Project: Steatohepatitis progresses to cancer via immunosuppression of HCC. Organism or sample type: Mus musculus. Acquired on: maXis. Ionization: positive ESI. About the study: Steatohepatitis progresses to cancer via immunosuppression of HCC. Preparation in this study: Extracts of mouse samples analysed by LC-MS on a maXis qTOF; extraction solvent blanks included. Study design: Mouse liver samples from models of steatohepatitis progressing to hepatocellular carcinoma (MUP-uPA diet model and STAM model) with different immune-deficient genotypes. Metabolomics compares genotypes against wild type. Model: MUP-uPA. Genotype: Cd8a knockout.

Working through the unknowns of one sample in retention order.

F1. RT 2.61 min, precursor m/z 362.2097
[86.096,18] "C5H12N+"; [101.079,10]; [104.053,13]; [116.072,62] "C5H10NO2+"; [120.082,100] "C8H10N+"; [126.023,18]; [201.138,15] "C13H17N2+"; [202.125,16]; [213.129,12] "C15H17O+"; [219.156,10]; [229.152,17]; [247.147,81] "C14H19N2O2+"; [263.141,32]; [263.158,29]; [328.166,15] "C18H22N3O3+"; [346.169,20]; [360.201,20]; [362.209,95] "precursor"
Best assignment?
C19H28N3O4+; most likely C19H27N3O4 as [M+H]+. No structure assigned. A better scan would help confirm this. Estimated probability 0.71.
Structure candidates for C19H27N3O4 [M+H]+, most likely first: 7% Val-Phe-Pro, CC(C)C(N)C(=O)NC(Cc1ccccc1)C(=O)N1CCCC1C(=O)O; 6% Phe-Val-Pro, CC(C)C(NC(=O)C(N)Cc1ccccc1)C(=O)N1CCCC1C(=O)O; 5% Phe-Pro-Val, CC(C)C(NC(=O)C1CCCN1C(=O)C(N)Cc1ccccc1)C(=O)O; 3% CCCC(N)C(=O)NC(Cc1ccccc1)C(=O)N1CCCC1C(=O)O (in silico); 79% something else

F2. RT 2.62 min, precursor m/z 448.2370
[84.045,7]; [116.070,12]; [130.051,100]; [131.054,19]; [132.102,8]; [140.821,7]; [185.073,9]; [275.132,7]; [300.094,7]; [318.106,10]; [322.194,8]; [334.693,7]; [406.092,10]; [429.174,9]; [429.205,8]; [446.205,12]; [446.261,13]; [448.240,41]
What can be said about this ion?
Low-mass fragments fit 116.070 C5H10NO2+, 84.045 C4H6NO+.

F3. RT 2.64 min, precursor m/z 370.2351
[86.097,16] "C5H12N+"; [110.074,15]; [116.072,36] "C5H10NO2+"; [156.081,19] "C11H10N+"; [189.077,9] "C8H13O5+"; [205.100,8]; [207.108,8]; [213.122,17] "C10H17N2O3+"; [227.140,8] "C11H19N2O3+"; [254.083,9]; [296.206,8]; [324.228,10] "C17H30N3O3+"; [351.191,9]; [353.141,10]; [354.206,12]; [368.176,11]; [368.218,11]; [370.236,100] "precursor"
What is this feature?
Tentative composition C18H32N3O5+. A better scan would help confirm this. Estimated probability 0.70.

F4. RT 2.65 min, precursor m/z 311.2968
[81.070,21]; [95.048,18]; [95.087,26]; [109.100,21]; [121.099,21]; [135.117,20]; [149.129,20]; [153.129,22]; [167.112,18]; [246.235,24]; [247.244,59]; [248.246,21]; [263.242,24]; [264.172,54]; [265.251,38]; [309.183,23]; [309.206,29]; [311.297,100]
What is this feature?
A weak lead: FA 18:1 ethyl ester, C20H38O2, [M+H]+.

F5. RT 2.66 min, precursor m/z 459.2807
[89.060,36] "C4H9O2+"; [116.070,9] "C5H10NO2+"; [133.087,45] "C6H13O3+"; [175.105,10]; [177.119,20]; [215.140,12] "C10H19N2O3+"; [221.144,10]; [229.158,12] "C16H21O+"; [253.102,11] "C8H17N2O7+"; [309.204,10]; [317.187,9] "C18H25N2O3+"; [327.197,12]; [360.240,10] "C18H34NO6+"; [378.174,9]; [379.233,9] "C19H31N4O4+"; [456.279,10]; [457.264,25]; [459.285,100] "precursor"
What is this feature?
C21H39N4O7+; most likely C21H38N4O7 as [M+H]+. No structure assigned. A better scan would help confirm this. Estimated probability 0.92.

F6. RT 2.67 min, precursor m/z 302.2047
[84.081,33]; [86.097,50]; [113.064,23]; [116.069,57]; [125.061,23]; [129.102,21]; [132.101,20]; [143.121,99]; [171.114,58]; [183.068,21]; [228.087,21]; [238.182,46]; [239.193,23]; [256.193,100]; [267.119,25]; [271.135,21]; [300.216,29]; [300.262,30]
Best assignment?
Low-mass fragments fit 116.069 C5H10NO2+, 86.097 C5H12N+, 84.081 C5H10N+. Commonly read as 86.097 (leucine or isoleucine immonium), 84.081 (lysine or pipecolate immonium), though other structures fit.

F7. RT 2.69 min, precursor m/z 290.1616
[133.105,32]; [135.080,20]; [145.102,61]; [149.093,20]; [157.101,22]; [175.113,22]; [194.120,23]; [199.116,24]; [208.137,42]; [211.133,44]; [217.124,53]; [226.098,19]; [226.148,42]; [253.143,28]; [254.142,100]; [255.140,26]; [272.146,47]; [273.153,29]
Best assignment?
Precursor loses 2 H2O to 254.142.

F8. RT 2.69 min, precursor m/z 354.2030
[110.073,22]; [116.070,28] "C5H10NO2+"; [119.084,20] "C9H11+"; [166.101,22]; [169.123,18] "C10H17O2+"; [202.094,21]; [211.144,19] "C11H19N2O2+"; [213.125,100]; [221.154,27] "C14H21O2+"; [235.157,22]; [237.154,40]; [239.145,37]; [275.144,23]; [292.194,23]; [335.139,53]; [337.177,24] "C17H25N2O5+"; [352.199,51]; [354.200,38] "precursor"
What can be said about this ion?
Tentative composition C17H28N3O5+. A better scan would help confirm this. Estimated probability 0.74.

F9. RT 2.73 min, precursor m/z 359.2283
[86.096,11] "C5H12N+"; [100.076,7] "C5H10NO+"; [116.072,39]; [120.082,97] "C8H10N+"; [121.085,10]; [131.052,9]; [200.141,18]; [201.139,19] "C13H17N2+"; [202.126,15]; [203.126,7]; [211.118,6] "C9H15N4O2+"; [230.119,18] "C14H16NO2+"; [245.129,7] "C14H17N2O2+"; [247.147,100]; [263.140,53] "C14H19N2O3+"; [325.171,6]; [339.191,7]; [345.180,12]
Annotation?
C16H31N4O5+; most likely C16H30N4O5 as [M+H]+. No structure assigned. A better scan would help confirm this. Estimated probability 0.90.

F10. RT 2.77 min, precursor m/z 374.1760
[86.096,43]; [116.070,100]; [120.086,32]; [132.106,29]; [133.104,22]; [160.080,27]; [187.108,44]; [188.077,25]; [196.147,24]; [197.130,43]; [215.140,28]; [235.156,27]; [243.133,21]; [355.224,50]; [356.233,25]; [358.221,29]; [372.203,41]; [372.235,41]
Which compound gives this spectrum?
Low-mass fragments fit 116.070 C5H10NO2+, 86.096 C5H12N+. Commonly read as 86.096 (leucine or isoleucine immonium), though other structures fit.

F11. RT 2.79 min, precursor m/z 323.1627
[116.070,25] "C5H10NO2+"; [120.082,16] "C8H10N+"; [123.081,46] "C8H11O+"; [124.076,22] "C7H10NO+"; [133.032,17]; [135.118,16] "C10H15+"; [163.113,18] "C11H15O+"; [164.072,58] "C9H10NO2+"; [177.129,17] "C12H17O+"; [182.083,100] "C9H12NO3+"; [213.150,32] "C12H21O3+"; [251.168,21]; [269.178,22]; [289.177,21]; [305.181,16]; [321.127,22]; [321.156,20]; [321.217,23]
What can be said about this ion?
Tentative composition C16H23N2O5+. A better scan would help confirm this. Estimated probability 0.65.

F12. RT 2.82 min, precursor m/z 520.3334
[89.060,16] "C4H9O2+"; [133.090,26]; [156.080,11] "C11H10N+"; [177.113,19] "C8H17O4+"; [210.139,11]; [213.131,11]; [217.122,11] "C14H17O2+"; [230.114,25]; [311.296,9] "C20H39O2+"; [407.166,10]; [498.492,9]; [501.223,14]; [503.305,67] "C22H47O12+"; [504.303,11] "C21H46NO12+"; [517.206,12]; [517.288,11]; [518.277,18]; [520.334,100] "precursor"
What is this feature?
Tentative composition C22H50NO12+. Estimated probability 0.75.

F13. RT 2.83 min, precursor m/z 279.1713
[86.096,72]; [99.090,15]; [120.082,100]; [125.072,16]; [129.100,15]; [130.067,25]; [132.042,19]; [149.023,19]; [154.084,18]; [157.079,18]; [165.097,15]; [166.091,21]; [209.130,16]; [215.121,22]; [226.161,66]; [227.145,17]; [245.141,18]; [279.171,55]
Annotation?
Composition C15H23N2O3+; not identified further. A better scan would help confirm this. Some main peaks are unassigned, so the spectrum may be mixed.

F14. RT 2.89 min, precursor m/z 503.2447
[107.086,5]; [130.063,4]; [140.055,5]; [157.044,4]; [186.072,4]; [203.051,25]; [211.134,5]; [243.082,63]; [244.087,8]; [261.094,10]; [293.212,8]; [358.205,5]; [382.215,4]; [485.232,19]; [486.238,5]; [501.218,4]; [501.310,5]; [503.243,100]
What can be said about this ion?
Precursor loses H2O to 485.232. Low-mass fragments fit 107.086 C8H11+.

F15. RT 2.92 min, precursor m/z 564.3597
[89.059,22] "C4H9O2+ (piece *CCOCCO)"; [116.071,5]; [133.087,25] "C6H13O3+ (piece *CCOCCOCCO)"; [177.112,10] "C8H17O4+ (piece *CCOCCOCCOCCO)"; [210.094,4]; [213.121,6]; [221.145,6]; [271.164,4]; [283.175,4] "C12H27O7+ (piece *OCCOCCOCCOCCOCCOCCO)"; [286.178,4] "C18H24NO2+"; [418.228,6] "C16H36NO11+"; [449.229,4]; [547.332,58] "C24H51O13+"; [548.339,13]; [549.335,4]; [561.284,5]; [562.293,4]; [564.361,100] "precursor"
Best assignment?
[M+NH4]+ of C24H50O13, probably dodecaethylene glycol, OCCOCCOCCOCCOCCOCCOCCOCCOCCOCCOCCOCCO. Estimated probability 0.83.
Structure candidates for C24H50O13 [M+NH4]+, most likely first: 83% dodecaethylene glycol, OCCOCCOCCOCCOCCOCCOCCOCCOCCOCCOCCOCCO; 17% something else

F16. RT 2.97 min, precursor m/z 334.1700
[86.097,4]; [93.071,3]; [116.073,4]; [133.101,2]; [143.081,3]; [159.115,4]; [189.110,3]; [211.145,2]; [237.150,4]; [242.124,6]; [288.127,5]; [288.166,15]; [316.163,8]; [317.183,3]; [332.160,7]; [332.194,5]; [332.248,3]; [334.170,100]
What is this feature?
Tentative composition C15H28NO5S+. A better scan would help confirm this.

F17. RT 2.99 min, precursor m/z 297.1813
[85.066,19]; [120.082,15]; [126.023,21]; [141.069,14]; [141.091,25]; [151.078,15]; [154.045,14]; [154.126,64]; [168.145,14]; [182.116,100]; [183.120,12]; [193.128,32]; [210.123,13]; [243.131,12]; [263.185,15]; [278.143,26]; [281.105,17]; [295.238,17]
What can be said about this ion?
Tentative composition C15H25N2O4+. A better scan would help confirm this. Some main peaks are unassigned, so the spectrum may be mixed.

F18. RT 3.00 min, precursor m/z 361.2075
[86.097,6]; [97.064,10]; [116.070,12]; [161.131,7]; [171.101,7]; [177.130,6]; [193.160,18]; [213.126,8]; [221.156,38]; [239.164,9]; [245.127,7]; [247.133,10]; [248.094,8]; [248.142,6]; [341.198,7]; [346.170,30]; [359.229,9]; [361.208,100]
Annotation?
Precursor loses HF to 341.198. Low-mass fragments fit 116.070 C5H10NO2+, 86.097 C5H12N+. Commonly read as 86.097 (leucine or isoleucine immonium), though other structures fit.

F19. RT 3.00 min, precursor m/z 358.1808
[116.070,90] "C5H10NO2+"; [137.098,37]; [143.049,30] "C10H7O+"; [145.101,29] "C11H13+"; [163.080,26] "C7H15O2S+"; [179.111,29] "C8H19O2S+"; [215.125,91]; [223.169,33] "C14H23O2+"; [243.117,100] "C11H19N2O2S+"; [247.119,25]; [303.163,27] "C15H27O4S+"; [307.169,39]; [307.198,28]; [323.188,37]; [325.202,30]; [339.184,36]; [356.211,40]; [358.182,86] "precursor"
Best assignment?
C16H28N3O4S+; most likely C16H27N3O4S as [M+H]+. No structure assigned. Likely class: Carboxylic acids and derivatives. A better scan would help confirm this. Estimated probability 0.80.

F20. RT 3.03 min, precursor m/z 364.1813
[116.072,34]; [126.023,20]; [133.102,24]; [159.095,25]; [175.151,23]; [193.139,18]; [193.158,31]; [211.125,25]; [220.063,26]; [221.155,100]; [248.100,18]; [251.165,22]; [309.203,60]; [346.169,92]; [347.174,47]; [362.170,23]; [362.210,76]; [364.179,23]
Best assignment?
Precursor loses H2O to 346.169. Low-mass fragments fit 116.072 C5H10NO2+.

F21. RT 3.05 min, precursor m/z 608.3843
[87.044,3] "C4H7O2+"; [89.059,9] "C4H9O2+"; [116.072,3]; [133.087,14] "C6H13O3+"; [177.116,7]; [195.116,3] "C15H15+"; [213.126,6] "C15H17O+"; [297.191,3] "C13H29O7+"; [309.154,3] "C13H25O8+"; [523.258,2]; [588.233,3]; [591.359,31] "C26H55O14+"; [592.361,6]; [605.296,3]; [605.331,2]; [606.252,3]; [606.310,4]; [608.387,100] "precursor"
Best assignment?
Tentative composition C26H58NO14+. Estimated probability 0.75.

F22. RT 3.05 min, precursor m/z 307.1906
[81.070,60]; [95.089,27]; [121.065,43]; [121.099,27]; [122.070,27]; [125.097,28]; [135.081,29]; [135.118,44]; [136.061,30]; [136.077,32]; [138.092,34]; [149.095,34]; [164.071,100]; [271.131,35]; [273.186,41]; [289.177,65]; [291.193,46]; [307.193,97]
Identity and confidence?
Tentative composition C18H27O4+. This ion alone may not settle the call.

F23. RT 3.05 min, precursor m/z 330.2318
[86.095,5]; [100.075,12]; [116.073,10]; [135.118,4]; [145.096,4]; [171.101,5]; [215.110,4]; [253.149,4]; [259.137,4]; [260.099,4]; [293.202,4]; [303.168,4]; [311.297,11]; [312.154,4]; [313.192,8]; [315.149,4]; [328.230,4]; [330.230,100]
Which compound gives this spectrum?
Low-mass fragments fit 135.118 C10H15+, 86.095 C5H12N+. Commonly read as 86.095 (leucine or isoleucine immonium), though other structures fit.

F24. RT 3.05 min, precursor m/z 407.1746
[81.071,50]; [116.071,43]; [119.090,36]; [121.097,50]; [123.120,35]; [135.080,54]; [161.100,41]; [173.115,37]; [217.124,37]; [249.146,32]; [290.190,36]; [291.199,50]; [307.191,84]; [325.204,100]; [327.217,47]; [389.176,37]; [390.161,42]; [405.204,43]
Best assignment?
Precursor loses SO3 to 327.217. Low-mass fragments fit 116.071 C5H10NO2+, 81.071 C6H9+.

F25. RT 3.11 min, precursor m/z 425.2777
[116.073,26]; [169.129,17]; [183.152,27]; [197.131,17] "C15H17+"; [201.127,21] "C14H17O+"; [211.145,35] "C11H19N2O2+"; [213.126,28]; [289.184,40] "C12H25N4O4+"; [293.214,21] "C18H29O3+"; [307.190,29]; [308.193,18]; [309.200,19]; [310.173,19] "C15H24N3O4+"; [310.212,54] "C16H28N3O3+"; [311.165,16]; [325.205,28] "C19H25N4O+"; [423.232,25]; [425.280,100] "precursor"
Annotation?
C21H37N4O5+; most likely C21H36N4O5 as [M+H]+. No structure assigned. A better scan would help confirm this. Estimated probability 0.90.
Structure candidates for C21H36N4O5 [M+H]+, most likely first: 6% CC(C)CC(N)C(=O)N1CCCC1C(=O)NC(C(=O)N1CCCC1C(=O)O)C(C)C (in silico); 4% CCC(C)C(N)C(=O)N1CCCC1C(=O)NC(C(=O)N1CCCC1C(=O)O)C(C)C (in silico); 90% something else
